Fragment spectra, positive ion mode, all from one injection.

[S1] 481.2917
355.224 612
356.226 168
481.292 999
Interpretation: Ion C28H42NaO5+, likely [M+Na]+ of C28H42O5; structure open. Class: Prenol lipids. Confidence 0.84. RT = 438 s.
Peak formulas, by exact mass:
- 355.224 C21H32NaO3+
- 481.292 C28H42NaO5+ (precursor)
Ranked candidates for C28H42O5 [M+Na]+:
- Chaxine B, CC(C)C(C)C=CC(C)C1CCC2C(=CC(=O)OC3(C)CCC(O)CC3=O)C(=O)CCC21C, p=0.30
- CC(C)C(C)C=CC(C)C1CCC2C(=CC(=O)OC3CCC(C)(O)C(=O)C3)C(=O)CCC21C, p=0.05
- none of these, p=0.65

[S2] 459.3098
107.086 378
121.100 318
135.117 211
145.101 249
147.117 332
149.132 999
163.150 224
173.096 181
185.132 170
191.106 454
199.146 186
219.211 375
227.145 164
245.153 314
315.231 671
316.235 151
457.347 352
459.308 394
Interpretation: Ion C28H43O5+, likely [M+H]+ of C28H42O5; structure open. Confidence 0.82. RT = 440 s.
Peak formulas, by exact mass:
- 107.086 C8H11+
- 121.100 C9H13+
- 135.117 C10H15+
- 145.101 C11H13+
- 147.117 C11H15+
- 149.132 C11H17+
- 173.096 C12H13O+
- 185.132 C14H17+
- 191.106 C12H15O2+
- 219.211 C16H27+
- 245.153 C16H21O2+
- 315.231 C21H31O2+
- 459.308 C28H43O5+ (precursor)
Ranked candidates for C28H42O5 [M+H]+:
- Chaxine B, CC(C)C(C)C=CC(C)C1CCC2C(=CC(=O)OC3(C)CCC(O)CC3=O)C(=O)CCC21C, p=0.19
- none of these, p=0.81

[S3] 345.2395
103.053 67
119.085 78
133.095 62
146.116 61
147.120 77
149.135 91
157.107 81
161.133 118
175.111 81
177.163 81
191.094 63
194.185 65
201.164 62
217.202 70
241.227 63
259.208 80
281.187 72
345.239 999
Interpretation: Composition C20H34NaO3+; not identified further. This ion alone may not settle the call. RT = 442 s

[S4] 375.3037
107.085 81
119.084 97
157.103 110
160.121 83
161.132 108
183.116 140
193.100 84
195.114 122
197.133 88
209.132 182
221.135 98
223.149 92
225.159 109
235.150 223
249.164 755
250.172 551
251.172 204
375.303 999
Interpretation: Ion formula probably C28H39+. Confidence 0.77. RT = 443 s.
Peak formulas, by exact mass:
- 107.085 C8H11+
- 161.132 C12H17+
- 183.116 C14H15+
- 193.100 C15H13+
- 197.133 C15H17+
- 209.132 C16H17+
- 223.149 C17H19+
- 249.164 C19H21+
- 250.172 C19H22+•
- 375.303 C28H39+ (precursor)

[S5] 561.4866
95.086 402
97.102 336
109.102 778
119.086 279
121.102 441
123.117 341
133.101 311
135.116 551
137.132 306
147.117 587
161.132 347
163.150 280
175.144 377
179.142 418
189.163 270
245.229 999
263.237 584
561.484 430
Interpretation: Composition C36H65O4+; not identified further. Confidence 1.00. RT = 445 s.
Peak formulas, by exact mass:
- 95.086 C7H11+
- 97.102 C7H13+
- 109.102 C8H13+
- 119.086 C9H11+
- 123.117 C9H15+
- 133.101 C10H13+
- 135.116 C10H15+
- 137.132 C10H17+
- 147.117 C11H15+
- 161.132 C12H17+
- 179.142 C12H19O+
- 189.163 C14H21+
- 263.237 C18H31O+
- 561.484 C36H65O4+ (precursor)

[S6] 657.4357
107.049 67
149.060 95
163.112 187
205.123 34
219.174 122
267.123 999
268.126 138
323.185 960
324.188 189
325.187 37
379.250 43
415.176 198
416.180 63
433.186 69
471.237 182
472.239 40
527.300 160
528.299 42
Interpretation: [M+H]+ of C39H60O8; best candidate, uncertain: CC(C)(C)c1cc(CCC(=O)OCC(CO)(CO)COC(=O)CCc2cc(C(C)(C)C)c(O)c(C(C)(C)C)c2)cc(C(C)(C)C)c1O. Class: Benzene and substituted derivatives. Confidence 0.65. RT = 447 s.
Peak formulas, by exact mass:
- 107.049 C7H7O+
- 149.060 C9H9O2+
- 163.112 C11H15O+
- 219.174 C15H23O+
- 267.123 C14H19O5+
- 323.185 C18H27O5+
- 415.176 C23H27O7+
- 433.186 C23H29O8+
- 471.237 C27H35O7+
- 527.300 C31H43O7+
Ranked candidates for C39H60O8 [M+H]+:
- CC(C)(C)c1cc(CCC(=O)OCC(CO)(CO)COC(=O)CCc2cc(C(C)(C)C)c(O)c(C(C)(C)C)c2)cc(C(C)(C)C)c1O, p=0.65
- CC(C)(C)c1cc(CCC(=O)OCC(C)(COC(=O)CCc2cc(C(C)(C)C)c(O)c(C(C)(C)C)c2)C(O)O)cc(C(C)(C)C)c1O, p=0.07
- none of these, p=0.28

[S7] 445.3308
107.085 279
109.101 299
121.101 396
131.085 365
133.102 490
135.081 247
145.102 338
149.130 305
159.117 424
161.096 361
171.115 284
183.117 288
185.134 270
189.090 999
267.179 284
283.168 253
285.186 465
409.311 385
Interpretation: Ion C28H45O4+, likely [M+H]+ of C28H44O4; structure open. This scan alone may not settle the call. Confidence 0.79. RT = 448 s.
Peak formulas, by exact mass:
- 107.085 C8H11+
- 109.101 C8H13+
- 121.101 C9H13+
- 131.085 C10H11+
- 133.102 C10H13+
- 135.081 C9H11O+
- 159.117 C12H15+
- 161.096 C11H13O+
- 183.117 C14H15+
- 189.090 C12H13O2+
- 409.311 C28H41O2+ (2 H2O lost)

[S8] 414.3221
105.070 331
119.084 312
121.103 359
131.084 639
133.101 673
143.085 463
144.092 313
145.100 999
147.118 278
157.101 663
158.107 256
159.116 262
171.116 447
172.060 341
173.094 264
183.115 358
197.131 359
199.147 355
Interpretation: Ion formula probably C23H44NO5+. This scan alone may not settle the call. RT = 449 s

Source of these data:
Source: Atta texana
Mass spectrometer: maXis
Setting: fungus garden layer A
Method: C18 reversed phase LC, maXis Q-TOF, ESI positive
Material: fungus garden
Extract: dichloromethane-methanol (2:1)
Project: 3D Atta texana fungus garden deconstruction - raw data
